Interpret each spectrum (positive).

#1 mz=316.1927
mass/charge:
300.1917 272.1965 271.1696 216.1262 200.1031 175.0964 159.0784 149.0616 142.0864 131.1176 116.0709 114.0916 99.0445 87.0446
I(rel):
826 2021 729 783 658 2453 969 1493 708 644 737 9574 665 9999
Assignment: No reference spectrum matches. Tentative formulas, best first: C16H30NO3S+, score 0.09. Fragments with one fitting formula: 142.0864 C7H12NO2+, 116.0709 C5H10NO2+, 114.0916 C6H12NO+, 99.0445 C5H7O2+, 87.0446 C4H7O2+. RT 1.6 min.

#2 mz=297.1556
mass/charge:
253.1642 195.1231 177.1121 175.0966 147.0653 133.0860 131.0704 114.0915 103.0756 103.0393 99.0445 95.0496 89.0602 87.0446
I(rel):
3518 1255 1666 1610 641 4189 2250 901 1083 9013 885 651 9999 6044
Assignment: Likely magnesium adduct ion: MgC17H23NO2+. RT 1.7 min.

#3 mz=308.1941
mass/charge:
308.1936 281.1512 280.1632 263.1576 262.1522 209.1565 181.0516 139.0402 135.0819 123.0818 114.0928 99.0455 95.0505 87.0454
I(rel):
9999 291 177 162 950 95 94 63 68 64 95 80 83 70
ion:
[precursor] - [C12H23N3NaO3+] - [C12H21N3NaO2+] - - - - - - - - -
Assignment: Tentatively 6-acetamido-N-(4-acetamidobutyl)hexanamide, CC(=O)NCCCCCC(=O)NCCCCNC(C)=O (C14H27N3O3, [M+Na]+). This ion alone may not settle the call. RT 1.7 min.

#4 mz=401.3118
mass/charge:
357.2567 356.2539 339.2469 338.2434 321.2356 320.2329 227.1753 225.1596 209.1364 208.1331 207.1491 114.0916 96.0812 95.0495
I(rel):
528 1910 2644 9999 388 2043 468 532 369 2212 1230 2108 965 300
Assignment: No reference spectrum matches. Tentative formulas, best first: C20H41N4O4+, score 0.33. Neutral losses: C2H7N to 356.2539. Fragments with one fitting formula: 114.0916 C6H12NO+, 96.0812 C6H10N+. RT 1.7 min.

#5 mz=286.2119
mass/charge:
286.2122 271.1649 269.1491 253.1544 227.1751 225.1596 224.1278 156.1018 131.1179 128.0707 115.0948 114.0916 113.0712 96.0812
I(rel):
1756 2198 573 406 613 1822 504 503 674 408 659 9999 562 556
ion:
[precursor] - - - [C12H23N2O2+] [C12H21N2O2+] - [C8H14NO2+] [C6H15N2O+] [C6H10NO2+] - [C6H12NO+] [C5H9N2O+] [C6H10N+]
Assignment: Tentatively 6-acetamido-N-(4-acetamidobutyl)hexanamide, CC(=O)NCCCCCC(=O)NCCCCNC(C)=O (C14H27N3O3, [M+H]+). RT 1.7 min.
Ranked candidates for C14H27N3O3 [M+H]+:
- 6-acetamido-N-(4-acetamidobutyl)hexanamide, CC(=O)NCCCCCC(=O)NCCCCNC(C)=O: 59%
- none of these: 41%

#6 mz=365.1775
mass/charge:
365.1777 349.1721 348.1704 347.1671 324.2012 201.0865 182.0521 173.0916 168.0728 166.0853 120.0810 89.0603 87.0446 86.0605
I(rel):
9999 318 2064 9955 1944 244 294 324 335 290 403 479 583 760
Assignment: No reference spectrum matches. No confident formula. Neutral losses: H2O to 347.1671. Fragments with one fitting formula: 87.0446 C4H7O2+, 86.0605 C4H8NO+. RT 1.7 min.

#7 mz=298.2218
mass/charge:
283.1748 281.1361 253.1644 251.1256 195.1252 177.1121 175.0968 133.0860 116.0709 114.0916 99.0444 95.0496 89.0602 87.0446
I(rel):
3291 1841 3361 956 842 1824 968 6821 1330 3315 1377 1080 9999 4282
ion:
- - [C11H25O6+] - - - - [C6H13O3+] - - [C5H7O2+] [C6H7O+] [C4H9O2+] [C4H7O2+]
Assignment: Best ion formula, uncertain: C13H32NO6+. RT 1.7 min.

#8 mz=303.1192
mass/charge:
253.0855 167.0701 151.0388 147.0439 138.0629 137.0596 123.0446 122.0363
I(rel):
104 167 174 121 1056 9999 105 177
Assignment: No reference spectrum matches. Tentative formulas, best first: C12H19N2O7+, score 0.20. RT 1.7 min.

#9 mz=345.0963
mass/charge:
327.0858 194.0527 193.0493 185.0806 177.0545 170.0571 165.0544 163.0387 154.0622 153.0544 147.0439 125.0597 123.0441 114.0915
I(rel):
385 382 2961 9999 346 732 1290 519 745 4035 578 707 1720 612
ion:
- - [C10H9O4+] - - - [C9H9O3+] [C9H7O3+] - [C8H9O3+] [C9H7O2+] [C7H9O2+] [C7H7O2+] -
Assignment: Likely formula C18H16O7 ([M+H]+, ion C18H17O7+). RT 1.7 min.

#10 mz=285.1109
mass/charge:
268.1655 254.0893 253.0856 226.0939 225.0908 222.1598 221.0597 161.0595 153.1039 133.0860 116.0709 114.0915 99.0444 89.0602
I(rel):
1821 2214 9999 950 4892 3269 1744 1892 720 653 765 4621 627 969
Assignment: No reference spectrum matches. No confident formula. Neutral losses: CH4O to 253.0856, C2H4O2 to 225.0908. Fragments with one fitting formula: 133.0860 C6H13O3+, 116.0709 C5H10NO2+, 114.0915 C6H12NO+, 99.0444 C5H7O2+, 89.0602 C4H9O2+. RT 1.7 min.

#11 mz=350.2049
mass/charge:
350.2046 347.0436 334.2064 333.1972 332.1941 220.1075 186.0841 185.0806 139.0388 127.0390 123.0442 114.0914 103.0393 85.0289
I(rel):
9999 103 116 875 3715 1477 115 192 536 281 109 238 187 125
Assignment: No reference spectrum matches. Tentative formulas, best first: C16H29N3NaO4+, score 0.34. Neutral losses: H2O to 332.1941. Fragments with one fitting formula: 139.0388 C7H7O3+, 127.0390 C6H7O3+, 114.0914 C6H12NO+, 103.0393 C4H7O3+. RT 1.8 min.

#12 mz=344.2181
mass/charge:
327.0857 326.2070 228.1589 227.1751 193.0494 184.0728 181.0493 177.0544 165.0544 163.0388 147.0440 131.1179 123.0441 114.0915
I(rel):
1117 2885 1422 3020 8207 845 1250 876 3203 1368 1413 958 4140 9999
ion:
- [C16H28N3O4+] [C12H22NO3+] [C12H23N2O2+] - [C7H10N3O3+] [C9H9O4+] [C10H9O3+] [C9H9O3+] [C9H7O3+] [C9H7O2+] [C6H15N2O+] [C7H7O2+] [C6H12NO+]
Assignment: Best ion formula, uncertain: C16H30N3O5+. RT 1.8 min.

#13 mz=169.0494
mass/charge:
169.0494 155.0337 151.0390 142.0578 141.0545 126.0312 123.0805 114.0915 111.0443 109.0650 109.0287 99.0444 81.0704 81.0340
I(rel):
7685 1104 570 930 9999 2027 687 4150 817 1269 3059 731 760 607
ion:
[precursor] [C7H7O4+] [C8H7O3+] - [C7H9O3+] [C6H6O3+•] - - [C6H7O2+] - [C6H5O2+] [C5H7O2+] [C6H9+] [C5H5O+]
Assignment: Likely formula C8H8O4 ([M+H]+, ion C8H9O4+). RT 1.8 min.

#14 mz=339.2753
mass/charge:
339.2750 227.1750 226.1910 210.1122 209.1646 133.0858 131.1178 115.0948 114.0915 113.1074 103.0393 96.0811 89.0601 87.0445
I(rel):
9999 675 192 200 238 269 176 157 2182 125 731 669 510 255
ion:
[precursor] [C12H23N2O2+] [C12H24N3O+] - [C12H21N2O+] - [C6H15N2O+] - [C6H12NO+] [C6H13N2+] - [C6H10N+] - [C4H7O2+]
Assignment: Best ion formula, uncertain: C18H35N4O2+. RT 1.9 min.

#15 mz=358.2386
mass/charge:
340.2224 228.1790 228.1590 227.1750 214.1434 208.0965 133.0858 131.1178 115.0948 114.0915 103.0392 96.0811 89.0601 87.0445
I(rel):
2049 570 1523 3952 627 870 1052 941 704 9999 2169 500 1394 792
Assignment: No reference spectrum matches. No confident formula. Fragments with one fitting formula: 133.0858 C6H13O3+, 131.1178 C6H15N2O+, 114.0915 C6H12NO+, 103.0392 C4H7O3+, 96.0811 C6H10N+, 89.0601 C4H9O2+, 87.0445 C4H7O2+. RT 1.9 min.

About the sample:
Study organism: Bike
MS platform: Q Exactive
Preparation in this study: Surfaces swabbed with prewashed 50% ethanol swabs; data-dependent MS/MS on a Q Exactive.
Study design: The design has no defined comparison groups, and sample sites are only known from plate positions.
Setting: bike and helmet surfaces
Material: swab of bike, helmet or lock surface
Extract: 50% ethanol swab
Study: Wide MS Course Human Habitat Group 1
MassIVE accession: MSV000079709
